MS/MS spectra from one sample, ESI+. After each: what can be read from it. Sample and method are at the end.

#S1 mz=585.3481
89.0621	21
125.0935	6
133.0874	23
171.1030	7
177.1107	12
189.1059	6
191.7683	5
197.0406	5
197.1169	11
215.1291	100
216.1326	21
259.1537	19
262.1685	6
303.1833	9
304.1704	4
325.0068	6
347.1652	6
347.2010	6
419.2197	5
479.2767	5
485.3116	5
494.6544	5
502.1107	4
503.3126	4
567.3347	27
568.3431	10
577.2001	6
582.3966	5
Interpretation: Ion formula probably C27H53O13+. This scan alone may not settle the call. tR 233 s.
Peak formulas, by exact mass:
- 197.1169 = C11H17O3+
- 215.1291 = C11H19O4+
- 259.1537 = C13H23O5+
- 485.3116 = C26H45O8+
Ranked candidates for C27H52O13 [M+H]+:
- C#CCOCCOCCOCCOCCOCCOCCOCCOCCOCCOCCOCCOCCO 0.24
- not listed 0.76

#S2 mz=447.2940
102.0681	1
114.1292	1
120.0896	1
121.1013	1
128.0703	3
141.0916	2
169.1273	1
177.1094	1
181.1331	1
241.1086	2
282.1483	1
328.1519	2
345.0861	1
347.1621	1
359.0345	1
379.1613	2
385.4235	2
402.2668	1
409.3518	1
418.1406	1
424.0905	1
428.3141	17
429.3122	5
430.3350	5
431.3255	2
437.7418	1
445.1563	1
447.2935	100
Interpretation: Ion formula probably C21H44NaO8+. This ion alone may not settle the call. tR 243 s.

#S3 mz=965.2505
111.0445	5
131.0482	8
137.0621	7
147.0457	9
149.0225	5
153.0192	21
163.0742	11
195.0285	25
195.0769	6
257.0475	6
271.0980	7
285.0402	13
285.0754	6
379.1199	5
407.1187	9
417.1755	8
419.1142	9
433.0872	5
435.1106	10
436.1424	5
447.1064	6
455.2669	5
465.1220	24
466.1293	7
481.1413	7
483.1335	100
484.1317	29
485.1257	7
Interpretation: Ion formula probably C50H45O20+. tR 235 s.

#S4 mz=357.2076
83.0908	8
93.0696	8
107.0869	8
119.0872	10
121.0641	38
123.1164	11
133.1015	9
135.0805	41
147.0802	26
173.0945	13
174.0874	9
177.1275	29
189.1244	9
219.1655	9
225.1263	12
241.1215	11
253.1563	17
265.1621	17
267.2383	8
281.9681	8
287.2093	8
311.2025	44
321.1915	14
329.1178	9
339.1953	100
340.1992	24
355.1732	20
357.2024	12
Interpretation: Ion formula probably C22H29O4+. This scan alone may not settle the call. tR 249 s.
Peak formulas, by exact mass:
- 93.0696 = C7H9+
- 121.0641 = C8H9O+
- 123.1164 = C9H15+
- 133.1015 = C10H13+
- 135.0805 = C9H11O+
- 147.0802 = C10H11O+
- 177.1275 = C12H17O+
- 339.1953 = C22H27O3+ loss of H2O
Ranked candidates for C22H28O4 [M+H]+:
- CC(C(=O)O)C1CCC2C3CCC4=CC(=O)C=CC4(C)C3C(=O)CC12C 0.05
- CC1CC2C3CCC4=CC(=O)C=CC4(C)C3CCC2(C)C1C(=O)C(=O)O 0.03
- CC(C(=O)O)C1CCC2C3CCC4=CC(=O)C=CC4(C)C3CC(=O)C12C (in silico) 0.03
- CC1CC2C3CCC4=CC(=O)C=CC4(C)C34OC4CC2(C)C1C(=O)CO 0.03
- not listed 0.86

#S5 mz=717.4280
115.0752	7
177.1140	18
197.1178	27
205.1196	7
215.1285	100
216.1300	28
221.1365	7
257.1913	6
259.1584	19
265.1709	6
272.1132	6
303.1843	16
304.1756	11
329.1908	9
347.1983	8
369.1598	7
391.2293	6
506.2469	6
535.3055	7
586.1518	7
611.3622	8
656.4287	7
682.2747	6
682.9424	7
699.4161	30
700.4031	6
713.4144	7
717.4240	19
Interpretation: Ion formula probably C33H65O16+. This scan alone may not settle the call. tR 240 s.
Peak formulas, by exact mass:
- 115.0752 = C6H11O2+
- 197.1178 = C11H17O3+
- 215.1285 = C11H19O4+
- 257.1913 = C18H25O+
- 329.1908 = C24H25O+
- 699.4161 = C33H63O15+ loss of H2O
- 717.4240 = precursor

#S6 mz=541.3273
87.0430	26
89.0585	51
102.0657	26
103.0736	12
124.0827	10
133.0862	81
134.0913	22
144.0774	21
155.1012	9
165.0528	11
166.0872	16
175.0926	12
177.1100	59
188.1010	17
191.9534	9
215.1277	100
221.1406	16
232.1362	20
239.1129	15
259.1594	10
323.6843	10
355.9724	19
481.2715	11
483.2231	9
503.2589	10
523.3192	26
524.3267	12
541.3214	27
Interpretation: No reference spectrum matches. No formula scored well. Fragments with one fitting formula: 144.0774 C5H10N3O2+, 133.0862 C6H13O3+. Commonly read as 133.0862 (polyethylene glycol unit), though other structures fit. tR 232 s.

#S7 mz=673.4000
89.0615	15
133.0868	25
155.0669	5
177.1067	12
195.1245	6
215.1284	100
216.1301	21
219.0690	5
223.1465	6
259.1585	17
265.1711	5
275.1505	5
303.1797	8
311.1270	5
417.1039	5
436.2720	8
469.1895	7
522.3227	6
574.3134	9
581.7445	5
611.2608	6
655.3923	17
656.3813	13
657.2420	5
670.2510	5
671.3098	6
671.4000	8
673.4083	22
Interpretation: Ion formula probably C31H61O15+. This scan alone may not settle the call. tR 238 s.
Peak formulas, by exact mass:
- 133.0868 = C6H13O3+
- 215.1284 = C11H19O4+
- 275.1505 = C13H23O6+
- 655.3923 = C31H59O14+ loss of H2O
- 673.4083 = precursor
Ranked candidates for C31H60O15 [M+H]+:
- C#CCOCCOCCOCCOCCOCCOCCOCCOCCOCCOCCOCCOCCOCCOCCO 0.10
- not listed 0.90

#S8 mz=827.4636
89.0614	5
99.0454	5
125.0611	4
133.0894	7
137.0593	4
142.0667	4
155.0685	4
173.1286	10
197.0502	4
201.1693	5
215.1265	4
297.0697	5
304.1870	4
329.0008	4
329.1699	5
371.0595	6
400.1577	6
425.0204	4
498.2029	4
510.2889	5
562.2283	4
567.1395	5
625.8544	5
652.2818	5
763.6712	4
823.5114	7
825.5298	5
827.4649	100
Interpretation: Ion formula probably C37H72NaO18+. This ion alone may not settle the call. tR 244 s.

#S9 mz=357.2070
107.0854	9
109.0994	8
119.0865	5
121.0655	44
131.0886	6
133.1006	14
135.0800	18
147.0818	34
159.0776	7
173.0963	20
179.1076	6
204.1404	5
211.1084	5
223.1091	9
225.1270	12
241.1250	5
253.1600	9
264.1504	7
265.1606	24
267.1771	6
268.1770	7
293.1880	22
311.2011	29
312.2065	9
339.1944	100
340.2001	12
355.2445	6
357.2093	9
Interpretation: Composition C22H29O4+; not identified further. This scan alone may not settle the call. tR 248 s.

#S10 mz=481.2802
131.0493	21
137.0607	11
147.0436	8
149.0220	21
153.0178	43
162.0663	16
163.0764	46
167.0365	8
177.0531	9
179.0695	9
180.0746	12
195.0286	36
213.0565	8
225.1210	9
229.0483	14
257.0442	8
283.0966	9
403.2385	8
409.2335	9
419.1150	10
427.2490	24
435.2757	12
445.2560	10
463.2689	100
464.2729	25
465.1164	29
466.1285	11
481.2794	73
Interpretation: C26H41O8+; most likely C26H40O8 as [M+H]+. No structure assigned. This scan alone may not settle the call. tR 232 s.
Peak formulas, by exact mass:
- 131.0493 = C9H7O+
- 137.0607 = C8H9O2+
- 147.0436 = C9H7O2+
- 153.0178 = C7H5O4+
- 163.0764 = C10H11O2+
- 195.0286 = C9H7O5+
- 257.0442 = C14H9O5+
- 427.2490 = C26H35O5+ loss of 3 H2O
- 435.2757 = C25H39O6+ loss of CH2O2
- 463.2689 = C26H39O7+ loss of H2O
- 481.2794 = precursor

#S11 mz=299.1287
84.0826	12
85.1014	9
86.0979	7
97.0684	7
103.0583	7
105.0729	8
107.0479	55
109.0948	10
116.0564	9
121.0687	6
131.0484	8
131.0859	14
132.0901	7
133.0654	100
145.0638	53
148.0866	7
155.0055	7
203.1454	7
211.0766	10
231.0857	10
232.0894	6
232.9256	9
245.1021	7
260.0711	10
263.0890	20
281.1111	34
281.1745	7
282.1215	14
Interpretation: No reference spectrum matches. No formula scored well. Fragments with one fitting formula: 131.0859 C10H11+, 85.1014 C6H13+. tR 240 s.

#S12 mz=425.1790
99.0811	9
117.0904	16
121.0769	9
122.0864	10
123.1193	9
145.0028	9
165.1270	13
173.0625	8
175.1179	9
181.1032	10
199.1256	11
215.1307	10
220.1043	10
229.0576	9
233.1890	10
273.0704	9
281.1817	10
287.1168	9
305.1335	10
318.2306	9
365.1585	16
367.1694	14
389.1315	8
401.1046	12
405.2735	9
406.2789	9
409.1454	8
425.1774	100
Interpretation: Ion formula probably C19H30NaO9+. This scan alone may not settle the call. tR 247 s.

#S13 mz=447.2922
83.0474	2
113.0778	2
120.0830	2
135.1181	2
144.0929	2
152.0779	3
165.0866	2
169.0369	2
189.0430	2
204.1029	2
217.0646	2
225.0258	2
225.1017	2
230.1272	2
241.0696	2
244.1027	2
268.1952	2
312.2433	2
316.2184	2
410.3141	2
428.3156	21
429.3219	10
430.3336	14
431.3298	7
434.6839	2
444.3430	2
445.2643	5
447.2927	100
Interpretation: Ion formula probably C21H44NaO8+. This ion alone may not settle the call. tR 243 s.

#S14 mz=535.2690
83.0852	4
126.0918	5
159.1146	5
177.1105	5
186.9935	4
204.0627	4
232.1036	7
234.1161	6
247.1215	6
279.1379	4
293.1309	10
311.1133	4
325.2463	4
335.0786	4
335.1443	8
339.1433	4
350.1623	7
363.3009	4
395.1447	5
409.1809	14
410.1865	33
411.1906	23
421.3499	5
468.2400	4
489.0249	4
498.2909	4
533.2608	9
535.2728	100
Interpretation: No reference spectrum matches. No formula scored well. Fragments with one fitting formula: 126.0918 C7H12NO+. tR 248 s.

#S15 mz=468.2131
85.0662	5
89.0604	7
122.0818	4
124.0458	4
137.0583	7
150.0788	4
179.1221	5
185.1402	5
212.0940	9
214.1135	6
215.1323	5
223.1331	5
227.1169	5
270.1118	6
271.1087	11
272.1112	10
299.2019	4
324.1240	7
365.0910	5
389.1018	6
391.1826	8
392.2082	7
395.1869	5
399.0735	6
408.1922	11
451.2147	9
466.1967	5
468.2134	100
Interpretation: Ion formula probably C25H30N3O6+. This scan alone may not settle the call. tR 250 s.

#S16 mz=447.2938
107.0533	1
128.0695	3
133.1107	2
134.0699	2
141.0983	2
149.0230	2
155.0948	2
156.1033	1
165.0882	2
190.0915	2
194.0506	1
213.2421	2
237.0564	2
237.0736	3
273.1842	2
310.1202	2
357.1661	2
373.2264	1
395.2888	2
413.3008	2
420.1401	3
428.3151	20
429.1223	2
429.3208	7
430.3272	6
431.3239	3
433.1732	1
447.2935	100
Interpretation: Ion formula probably C21H44NaO8+. This ion alone may not settle the call. tR 244 s.

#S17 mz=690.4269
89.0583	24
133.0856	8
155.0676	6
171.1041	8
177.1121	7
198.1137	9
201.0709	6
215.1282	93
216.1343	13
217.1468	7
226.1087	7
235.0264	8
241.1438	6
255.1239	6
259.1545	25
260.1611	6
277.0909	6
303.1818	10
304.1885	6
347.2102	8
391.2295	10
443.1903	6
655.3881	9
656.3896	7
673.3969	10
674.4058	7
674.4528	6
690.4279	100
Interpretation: C31H64NO15+; most likely C31H60O15 as [M+NH4]+. No structure assigned. tR 238 s.
Peak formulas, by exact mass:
- 133.0856 = C6H13O3+
- 177.1121 = C8H17O4+
- 198.1137 = C10H16NO3+
- 201.0709 = C16H9+
- 215.1282 = C11H19O4+
- 226.1087 = C11H16NO4+
- 241.1438 = C13H21O4+
- 255.1239 = C13H19O5+
- 259.1545 = C13H23O5+
- 303.1818 = C15H27O6+
- 690.4279 = precursor
Ranked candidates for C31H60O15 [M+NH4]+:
- O=C(O)CCCCCCCC(=O)OCCOCCOCCOCCOCCOCCOCCOCCOCCOCCOCCO (in silico) 0.19
- not listed 0.81

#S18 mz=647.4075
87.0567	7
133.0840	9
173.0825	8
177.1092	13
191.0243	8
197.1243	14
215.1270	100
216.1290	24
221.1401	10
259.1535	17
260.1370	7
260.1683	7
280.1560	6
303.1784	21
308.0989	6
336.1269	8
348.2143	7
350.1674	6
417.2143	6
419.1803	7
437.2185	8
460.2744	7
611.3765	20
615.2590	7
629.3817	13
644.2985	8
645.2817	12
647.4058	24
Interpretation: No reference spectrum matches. No formula scored well. Fragments with one fitting formula: 173.0825 C9H9N4+. tR 237 s.

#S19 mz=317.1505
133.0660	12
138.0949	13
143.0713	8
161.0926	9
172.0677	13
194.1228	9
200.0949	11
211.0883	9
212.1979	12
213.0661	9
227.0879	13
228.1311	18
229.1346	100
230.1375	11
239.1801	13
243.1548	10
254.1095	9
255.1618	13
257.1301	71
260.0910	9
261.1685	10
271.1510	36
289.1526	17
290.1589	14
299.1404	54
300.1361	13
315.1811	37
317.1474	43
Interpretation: Composition C17H21N2O4+; not identified further. This scan alone may not settle the call. tR 242 s.

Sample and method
Organism: Homo sapiens
MS platform: maXis impact HD
Material: stool (fecal swab)
Extract: 90% ethanol-water
Method: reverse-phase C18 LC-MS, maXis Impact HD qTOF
Dataset: American Gut Phase 1 - Metabolomics
